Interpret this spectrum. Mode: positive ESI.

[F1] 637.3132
(133.0851 : 11) [C6H13O3+]; (325.1903 : 4); (511.1246 : 5); (569.3134 : 100); (570.3185 : 21); (571.3131 : 6) [C25H43N6O9+ loss of C2H3NaO]
What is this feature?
Ion formula probably C27H46N6NaO10+. This ion alone may not settle the call. Eluted at 3.6 min.

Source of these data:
Source: Homo sapiens
Acquired on: maXis
Material: feces
Clinical group: ulcerative colitis
Data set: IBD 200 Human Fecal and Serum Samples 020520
Keywords: human, fecal, IBD
Accession: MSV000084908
